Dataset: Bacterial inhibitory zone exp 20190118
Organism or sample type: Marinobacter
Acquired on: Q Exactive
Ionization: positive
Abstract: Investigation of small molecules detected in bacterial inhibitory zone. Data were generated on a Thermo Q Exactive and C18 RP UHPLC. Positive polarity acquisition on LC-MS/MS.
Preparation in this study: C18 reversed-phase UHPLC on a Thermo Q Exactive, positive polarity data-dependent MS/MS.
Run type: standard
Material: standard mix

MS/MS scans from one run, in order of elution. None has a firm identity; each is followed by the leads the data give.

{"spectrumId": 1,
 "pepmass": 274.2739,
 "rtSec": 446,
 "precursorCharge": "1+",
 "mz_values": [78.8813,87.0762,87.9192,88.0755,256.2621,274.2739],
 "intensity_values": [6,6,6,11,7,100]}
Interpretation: Ion formula C16H36NO2+; adduct and structure open.

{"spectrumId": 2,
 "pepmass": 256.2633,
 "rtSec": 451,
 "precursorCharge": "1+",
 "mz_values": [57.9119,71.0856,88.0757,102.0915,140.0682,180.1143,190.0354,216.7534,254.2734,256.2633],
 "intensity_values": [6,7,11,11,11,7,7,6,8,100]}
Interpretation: Ion C16H34NO+, likely [M+H]+ of C16H33NO; structure open.

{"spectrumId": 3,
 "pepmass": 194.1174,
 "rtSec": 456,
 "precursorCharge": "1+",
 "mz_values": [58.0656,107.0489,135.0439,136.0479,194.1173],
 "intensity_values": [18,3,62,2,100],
 "ion": ["C3H8N+","C7H7O+","C8H7O2+","","C11H16NO2+ precursor"]}
Interpretation: [M]+ of C11H16NO2; best candidate, uncertain: (4-carboxyphenyl)methyl-trimethylazanium, C[N+](C)(C)Cc1ccc(C(=O)O)cc1. Confidence 0.58.
Possible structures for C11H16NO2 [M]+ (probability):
- (4-carboxyphenyl)methyl-trimethylazanium, C[N+](C)(C)Cc1ccc(C(=O)O)cc1 (0.58)
- (3-carboxyphenyl)methyl-trimethylazanium, C[N+](C)(C)Cc1cccc(C(=O)O)c1 (0.06)
- not listed (0.36)

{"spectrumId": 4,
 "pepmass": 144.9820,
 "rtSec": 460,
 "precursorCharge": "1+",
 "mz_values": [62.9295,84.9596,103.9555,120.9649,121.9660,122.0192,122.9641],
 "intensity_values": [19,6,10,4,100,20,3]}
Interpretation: Likely inorganic or metal-containing ion. Confidence 0.80.

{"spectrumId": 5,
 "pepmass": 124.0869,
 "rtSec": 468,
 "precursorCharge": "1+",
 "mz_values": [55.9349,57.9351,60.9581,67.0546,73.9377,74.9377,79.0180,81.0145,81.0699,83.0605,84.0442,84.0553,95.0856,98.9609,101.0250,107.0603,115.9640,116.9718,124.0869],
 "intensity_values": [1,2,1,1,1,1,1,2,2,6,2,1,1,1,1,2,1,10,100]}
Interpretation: Ion formula C6H10N3+; adduct and structure open.

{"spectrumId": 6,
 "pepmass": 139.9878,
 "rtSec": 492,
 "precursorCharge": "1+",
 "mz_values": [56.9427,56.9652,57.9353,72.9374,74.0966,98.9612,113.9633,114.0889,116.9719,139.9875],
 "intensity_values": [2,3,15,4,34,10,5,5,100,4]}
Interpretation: Likely inorganic or metal-containing ion. Confidence 0.80.

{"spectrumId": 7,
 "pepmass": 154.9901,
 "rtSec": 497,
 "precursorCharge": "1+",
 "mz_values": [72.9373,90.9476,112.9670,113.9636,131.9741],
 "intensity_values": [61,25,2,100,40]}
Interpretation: Likely inorganic or metal-containing ion. Confidence 0.80.

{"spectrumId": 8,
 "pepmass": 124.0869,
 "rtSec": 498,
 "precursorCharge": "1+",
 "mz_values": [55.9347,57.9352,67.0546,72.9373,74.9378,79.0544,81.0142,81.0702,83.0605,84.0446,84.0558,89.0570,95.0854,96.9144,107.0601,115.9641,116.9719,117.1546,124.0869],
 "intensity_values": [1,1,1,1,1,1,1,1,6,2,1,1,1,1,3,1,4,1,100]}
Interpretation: Ion formula C6H10N3+; adduct and structure open.

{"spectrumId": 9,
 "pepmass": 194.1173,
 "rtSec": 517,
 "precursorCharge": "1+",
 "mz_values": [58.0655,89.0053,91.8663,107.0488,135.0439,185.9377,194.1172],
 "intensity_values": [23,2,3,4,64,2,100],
 "ion": ["C3H8N+","","","C7H7O+","C8H7O2+","","C11H16NO2+ precursor"]}
Interpretation: [M]+ of C11H16NO2; best candidate, uncertain: (4-carboxyphenyl)methyl-trimethylazanium, C[N+](C)(C)Cc1ccc(C(=O)O)cc1. Confidence 0.58.
Possible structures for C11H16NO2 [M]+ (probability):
- (4-carboxyphenyl)methyl-trimethylazanium, C[N+](C)(C)Cc1ccc(C(=O)O)cc1 (0.58)
- (3-carboxyphenyl)methyl-trimethylazanium, C[N+](C)(C)Cc1cccc(C(=O)O)c1 (0.06)
- not listed (0.36)

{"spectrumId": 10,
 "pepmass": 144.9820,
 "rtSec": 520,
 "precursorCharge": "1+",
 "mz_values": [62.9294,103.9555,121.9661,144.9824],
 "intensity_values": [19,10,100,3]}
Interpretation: Likely inorganic or metal-containing ion. Confidence 0.80.

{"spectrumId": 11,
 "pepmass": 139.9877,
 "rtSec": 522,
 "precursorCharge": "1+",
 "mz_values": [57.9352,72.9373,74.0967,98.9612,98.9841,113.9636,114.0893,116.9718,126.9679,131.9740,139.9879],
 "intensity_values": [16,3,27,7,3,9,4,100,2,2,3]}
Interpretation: Likely inorganic or metal-containing ion. Confidence 0.80.

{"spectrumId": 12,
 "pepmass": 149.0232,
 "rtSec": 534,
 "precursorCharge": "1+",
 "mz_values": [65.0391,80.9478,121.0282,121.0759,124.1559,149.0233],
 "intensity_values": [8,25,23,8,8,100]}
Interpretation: Tentative composition C8H5O3+.

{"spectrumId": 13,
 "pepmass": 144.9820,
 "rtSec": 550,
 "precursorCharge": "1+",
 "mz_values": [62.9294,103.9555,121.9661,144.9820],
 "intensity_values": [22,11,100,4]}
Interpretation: Likely inorganic or metal-containing ion. Confidence 0.80.

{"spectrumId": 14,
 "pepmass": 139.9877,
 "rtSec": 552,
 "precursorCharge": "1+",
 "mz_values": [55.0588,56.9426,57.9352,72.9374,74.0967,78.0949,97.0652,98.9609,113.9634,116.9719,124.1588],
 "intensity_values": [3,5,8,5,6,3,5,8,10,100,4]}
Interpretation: Likely inorganic or metal-containing ion. Confidence 0.80.

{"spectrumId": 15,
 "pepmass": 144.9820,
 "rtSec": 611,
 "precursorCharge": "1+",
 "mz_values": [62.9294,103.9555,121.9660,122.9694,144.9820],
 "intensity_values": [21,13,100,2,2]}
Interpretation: Likely inorganic or metal-containing ion. Confidence 0.80.

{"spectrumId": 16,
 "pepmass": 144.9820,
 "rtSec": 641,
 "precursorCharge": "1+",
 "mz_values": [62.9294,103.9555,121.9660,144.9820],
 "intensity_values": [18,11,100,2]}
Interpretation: Likely inorganic or metal-containing ion. Confidence 0.80.

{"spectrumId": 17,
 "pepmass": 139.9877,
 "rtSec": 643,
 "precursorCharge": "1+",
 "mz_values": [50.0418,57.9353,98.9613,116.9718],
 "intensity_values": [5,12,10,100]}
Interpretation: Likely inorganic or metal-containing ion. Confidence 0.80.

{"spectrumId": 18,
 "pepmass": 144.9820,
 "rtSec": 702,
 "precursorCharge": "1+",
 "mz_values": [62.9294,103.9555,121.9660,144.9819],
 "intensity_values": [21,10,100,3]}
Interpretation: Likely inorganic or metal-containing ion. Confidence 0.80.

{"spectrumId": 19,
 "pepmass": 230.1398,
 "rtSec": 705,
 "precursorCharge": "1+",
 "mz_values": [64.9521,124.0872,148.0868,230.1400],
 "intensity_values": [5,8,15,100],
 "ion": ["","C6H10N3+","C8H10N3+","C12H16N5+ precursor"]}
Interpretation: Tentative composition C12H16N5+. This ion alone may not settle the call. Confidence 0.89.
